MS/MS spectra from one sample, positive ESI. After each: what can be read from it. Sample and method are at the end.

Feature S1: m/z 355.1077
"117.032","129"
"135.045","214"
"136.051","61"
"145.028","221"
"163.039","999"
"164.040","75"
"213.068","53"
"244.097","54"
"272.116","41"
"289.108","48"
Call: Likely Chlorogenic Acid, O=C(C=Cc1ccc(O)c(O)c1)OC1CC(O)(C(=O)O)CC(O)C1O (C16H18O9, [M+H]+). Class: Cinnamic acids and derivatives. Confidence 0.86. Retention 72 s.
Candidates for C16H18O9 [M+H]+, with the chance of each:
  Chlorogenic Acid, O=C(C=Cc1ccc(O)c(O)c1)OC1CC(O)(C(=O)O)CC(O)C1O, p=86%
  Cryptochlorogenic acid, O=C(C=Cc1ccc(O)c(O)c1)OC1C(O)CC(O)(C(=O)O)CC1O, p=4%
  not listed, p=10%
Annotated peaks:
  117.032 C8H5O+
  135.045 C8H7O2+ (piece *C=Cc1ccc(O)c(O)c1)
  145.028 C9H5O2+
  163.039 C9H7O3+ caffeoyl acylium

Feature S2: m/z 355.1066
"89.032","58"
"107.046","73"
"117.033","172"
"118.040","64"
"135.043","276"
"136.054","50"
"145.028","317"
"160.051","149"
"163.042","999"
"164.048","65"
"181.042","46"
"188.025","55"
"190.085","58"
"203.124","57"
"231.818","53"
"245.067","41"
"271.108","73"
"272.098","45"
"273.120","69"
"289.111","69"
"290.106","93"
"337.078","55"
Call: Ion formula probably C16H19O9+. This scan alone may not settle the call. Some main peaks are unassigned, so the spectrum may be mixed. Retention 76 s.

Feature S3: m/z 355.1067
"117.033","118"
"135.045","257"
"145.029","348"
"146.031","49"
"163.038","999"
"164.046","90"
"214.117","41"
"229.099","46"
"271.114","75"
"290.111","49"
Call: Likely Chlorogenic Acid, O=C(C=Cc1ccc(O)c(O)c1)OC1CC(O)(C(=O)O)CC(O)C1O (C16H18O9, [M+H]+). Class: Cinnamic acids and derivatives. Confidence 0.84. Retention 81 s.
Candidates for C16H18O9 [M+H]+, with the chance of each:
  Chlorogenic Acid, O=C(C=Cc1ccc(O)c(O)c1)OC1CC(O)(C(=O)O)CC(O)C1O, p=84%
  Cryptochlorogenic acid, O=C(C=Cc1ccc(O)c(O)c1)OC1C(O)CC(O)(C(=O)O)CC1O, p=4%
  not listed, p=12%
Annotated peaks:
  117.033 C8H5O+
  135.045 C8H7O2+ (piece *C=Cc1ccc(O)c(O)c1)
  145.029 C9H5O2+
  163.038 C9H7O3+ caffeoyl acylium

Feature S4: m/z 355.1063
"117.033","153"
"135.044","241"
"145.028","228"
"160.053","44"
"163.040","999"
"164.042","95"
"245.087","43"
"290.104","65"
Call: Likely Chlorogenic Acid, O=C(C=Cc1ccc(O)c(O)c1)OC1CC(O)(C(=O)O)CC(O)C1O (C16H18O9, [M+H]+). Class: Cinnamic acids and derivatives. This scan alone may not settle the call. Confidence 0.79. Retention 90 s.
Candidates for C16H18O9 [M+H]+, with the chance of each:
  Chlorogenic Acid, O=C(C=Cc1ccc(O)c(O)c1)OC1CC(O)(C(=O)O)CC(O)C1O, p=79%
  Cryptochlorogenic acid, O=C(C=Cc1ccc(O)c(O)c1)OC1C(O)CC(O)(C(=O)O)CC1O, p=3%
  not listed, p=18%
Annotated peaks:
  117.033 C8H5O+
  135.044 C8H7O2+ (piece *C=Cc1ccc(O)c(O)c1)
  145.028 C9H5O2+
  163.040 C9H7O3+ caffeoyl acylium

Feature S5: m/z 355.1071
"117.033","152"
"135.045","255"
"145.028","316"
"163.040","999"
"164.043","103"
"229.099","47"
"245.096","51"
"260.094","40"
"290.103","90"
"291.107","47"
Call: Likely Chlorogenic Acid, O=C(C=Cc1ccc(O)c(O)c1)OC1CC(O)(C(=O)O)CC(O)C1O (C16H18O9, [M+H]+). Class: Cinnamic acids and derivatives. Confidence 0.83. Retention 93 s.
Candidates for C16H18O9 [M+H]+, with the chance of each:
  Chlorogenic Acid, O=C(C=Cc1ccc(O)c(O)c1)OC1CC(O)(C(=O)O)CC(O)C1O, p=83%
  Cryptochlorogenic acid, O=C(C=Cc1ccc(O)c(O)c1)OC1C(O)CC(O)(C(=O)O)CC1O, p=4%
  not listed, p=13%
Annotated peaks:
  117.033 C8H5O+
  135.045 C8H7O2+ (piece *C=Cc1ccc(O)c(O)c1)
  145.028 C9H5O2+
  163.040 C9H7O3+ caffeoyl acylium

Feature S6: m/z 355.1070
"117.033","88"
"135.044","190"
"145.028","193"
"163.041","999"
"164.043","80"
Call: Likely Chlorogenic Acid, O=C(C=Cc1ccc(O)c(O)c1)OC1CC(O)(C(=O)O)CC(O)C1O (C16H18O9, [M+H]+). Class: Cinnamic acids and derivatives. Confidence 0.87. Retention 98 s.
Candidates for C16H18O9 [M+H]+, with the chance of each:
  Chlorogenic Acid, O=C(C=Cc1ccc(O)c(O)c1)OC1CC(O)(C(=O)O)CC(O)C1O, p=87%
  Cryptochlorogenic acid, O=C(C=Cc1ccc(O)c(O)c1)OC1C(O)CC(O)(C(=O)O)CC1O, p=4%
  not listed, p=9%
Annotated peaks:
  117.033 C8H5O+
  135.044 C8H7O2+ (piece *C=Cc1ccc(O)c(O)c1)
  145.028 C9H5O2+
  163.041 C9H7O3+ caffeoyl acylium

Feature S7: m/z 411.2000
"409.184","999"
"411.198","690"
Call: Ion formula probably C19H32NaO8+. Retention 103 s.

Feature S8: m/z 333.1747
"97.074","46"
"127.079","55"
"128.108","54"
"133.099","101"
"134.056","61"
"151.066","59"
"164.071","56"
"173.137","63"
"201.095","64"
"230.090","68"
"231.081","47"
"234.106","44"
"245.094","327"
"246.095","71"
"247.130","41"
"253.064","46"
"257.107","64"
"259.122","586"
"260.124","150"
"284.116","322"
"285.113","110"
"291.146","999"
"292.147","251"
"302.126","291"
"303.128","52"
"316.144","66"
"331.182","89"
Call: Likely metal adduct ion. Confidence 0.52. Retention 124 s.

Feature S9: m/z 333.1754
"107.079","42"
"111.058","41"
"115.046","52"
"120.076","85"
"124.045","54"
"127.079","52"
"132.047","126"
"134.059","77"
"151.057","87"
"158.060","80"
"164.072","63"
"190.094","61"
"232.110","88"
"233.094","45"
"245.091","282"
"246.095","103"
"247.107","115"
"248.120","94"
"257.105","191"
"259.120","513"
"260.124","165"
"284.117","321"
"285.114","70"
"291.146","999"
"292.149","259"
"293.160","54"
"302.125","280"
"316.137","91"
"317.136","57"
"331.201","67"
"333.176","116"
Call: Likely metal adduct ion. Confidence 0.52. Retention 126 s.

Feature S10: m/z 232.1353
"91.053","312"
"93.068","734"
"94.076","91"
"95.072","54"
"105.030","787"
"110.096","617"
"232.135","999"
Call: The ion is C14H18NO2+. Class: Benzene and substituted derivatives. Confidence 1.00. Retention 135 s.
Annotated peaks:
  91.053 C7H7+
  93.068 C7H9+
  110.096 C7H12N+
  232.135 C14H18NO2+ precursor

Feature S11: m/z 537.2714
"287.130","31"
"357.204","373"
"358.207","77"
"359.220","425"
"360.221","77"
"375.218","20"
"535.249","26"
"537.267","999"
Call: C26H42NaO10+; most likely C26H42O10 as [M+Na]+. No structure assigned. Confidence 0.86. Retention 166 s.
Annotated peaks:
  287.130 C17H19O4+
  357.204 C20H30NaO4+
  537.267 C26H42NaO10+ precursor

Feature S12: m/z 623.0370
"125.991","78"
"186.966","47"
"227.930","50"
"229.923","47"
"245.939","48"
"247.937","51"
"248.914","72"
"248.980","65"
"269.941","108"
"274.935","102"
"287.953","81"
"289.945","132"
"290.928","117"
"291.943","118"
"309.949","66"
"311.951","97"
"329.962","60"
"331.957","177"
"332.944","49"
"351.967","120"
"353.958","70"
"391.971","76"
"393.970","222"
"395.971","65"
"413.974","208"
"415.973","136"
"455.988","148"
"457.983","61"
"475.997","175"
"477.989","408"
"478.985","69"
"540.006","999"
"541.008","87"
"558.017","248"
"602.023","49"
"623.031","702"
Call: Likely inorganic or metal-containing ion. This scan alone may not settle the call. Confidence 0.78. Retention 233 s.

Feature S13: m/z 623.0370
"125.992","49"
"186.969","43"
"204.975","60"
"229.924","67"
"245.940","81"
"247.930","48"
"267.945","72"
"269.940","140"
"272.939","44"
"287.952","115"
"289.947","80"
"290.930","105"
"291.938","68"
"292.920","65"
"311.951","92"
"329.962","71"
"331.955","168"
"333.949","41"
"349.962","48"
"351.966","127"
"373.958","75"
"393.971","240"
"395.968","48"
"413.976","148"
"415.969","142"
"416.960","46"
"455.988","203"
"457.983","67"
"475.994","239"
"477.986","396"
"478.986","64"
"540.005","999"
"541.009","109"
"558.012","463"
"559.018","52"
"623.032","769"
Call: Likely inorganic or metal-containing ion. This scan alone may not settle the call. Confidence 0.78. Retention 263 s.

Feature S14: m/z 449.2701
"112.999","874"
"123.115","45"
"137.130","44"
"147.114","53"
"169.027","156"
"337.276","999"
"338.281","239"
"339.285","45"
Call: Tentatively CCCCCC=CCC=CCCCCCCCC(=O)OCC(O)COP(=O)(O)OC or a related isomer (C22H41O7P, [M+H]+). Class: Glycerophospholipids. Confidence 0.58. Retention 327 s.
Candidates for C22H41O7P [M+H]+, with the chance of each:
  CCCCCC=CCC=CCCCCCCCC(=O)OCC(O)COP(=O)(O)OC, p=58%
  CCCCCC=CCC=CCCCCCCCC(=O)OC(CO)COP(=O)(O)OC (in silico), p=4%
  not listed, p=38%
Annotated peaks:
  112.999 CH6O4P+
  337.276 C21H37O3+

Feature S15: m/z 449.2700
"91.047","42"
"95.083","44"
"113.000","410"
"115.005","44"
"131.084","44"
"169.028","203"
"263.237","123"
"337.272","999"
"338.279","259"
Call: Tentatively CCCCCC=CCC=CCCCCCCCC(=O)OCC(O)COP(=O)(O)OC or a related isomer (C22H41O7P, [M+H]+). Class: Glycerophospholipids. Confidence 0.59. Retention 331 s.
Candidates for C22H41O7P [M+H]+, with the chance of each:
  CCCCCC=CCC=CCCCCCCCC(=O)OCC(O)COP(=O)(O)OC, p=59%
  CCCCCC=CCC=CCCCCCCCC(=O)OC(CO)COP(=O)(O)OC (in silico), p=4%
  not listed, p=37%
Annotated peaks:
  113.000 CH6O4P+
  131.084 C10H11+
  263.237 C18H31O+
  337.272 C21H37O3+

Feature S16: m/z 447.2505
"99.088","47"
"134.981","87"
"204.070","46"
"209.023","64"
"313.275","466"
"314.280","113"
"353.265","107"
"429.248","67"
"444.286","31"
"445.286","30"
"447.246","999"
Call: Tentatively CCCCCCCCCCCCCCCC(=O)OCC(O)COP(=O)(O)OC or a related isomer (C20H41O7P, [M+Na]+). Class: Glycerophospholipids. Confidence 0.62. Retention 344 s.
Candidates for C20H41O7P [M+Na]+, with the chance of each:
  CCCCCCCCCCCCCCCC(=O)OCC(O)COP(=O)(O)OC, p=62%
  not listed, p=38%
Annotated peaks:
  134.981 CH5NaO4P+
  313.275 C19H37O3+
  353.265 C19H38NaO4+ loss of CH3O3P
  447.246 C20H41NaO7P+ precursor

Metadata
The study covers: Solanum lycopersicum, Capsicum annuum, Solanum umbelliferum
MS platform: micrOTOF-Q II
Extract: ethyl acetate:methanol:water 2:2:1
Material: yellow leaf
Project: 3D Nightshades MTQ
Tags: Plant, Metabolomics, Untargeted Metabolomics, GNPS, Nightshade
